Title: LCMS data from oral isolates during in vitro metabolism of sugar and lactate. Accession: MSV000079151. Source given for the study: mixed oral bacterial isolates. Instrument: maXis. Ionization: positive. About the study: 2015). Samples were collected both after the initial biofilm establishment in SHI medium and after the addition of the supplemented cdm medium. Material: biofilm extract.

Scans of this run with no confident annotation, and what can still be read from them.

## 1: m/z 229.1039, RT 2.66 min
117.9386 15; 153.1015 17 C8H13N2O+; 155.9873 11; 159.9770 11; 166.1138 13; 181.0961 100 C9H13N2O2+; 182.0982 13; 186.9572 11; 204.9632 20; 223.9582 13
Result: Ion C10H17N2O2S+, likely [M+H]+ of C10H16N2O2S; structure open. A better scan would help confirm this. (p = 0.91).
Structure candidates for C10H16N2O2S [M+H]+, most likely first: cyclo(methionylpropyl), CSCCC1NC(=O)C2CCCN2C1=O, p=31%; something else, p=69%

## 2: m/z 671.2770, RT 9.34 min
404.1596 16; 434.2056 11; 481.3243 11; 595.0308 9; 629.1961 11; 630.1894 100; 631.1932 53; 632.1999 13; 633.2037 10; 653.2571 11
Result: Mass differences fit H2O to 653.2571.

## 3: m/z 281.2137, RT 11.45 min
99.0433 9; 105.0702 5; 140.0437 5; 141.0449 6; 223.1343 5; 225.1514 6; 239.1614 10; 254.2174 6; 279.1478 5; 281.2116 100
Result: Mass differences fit C4H8 to 225.1514.
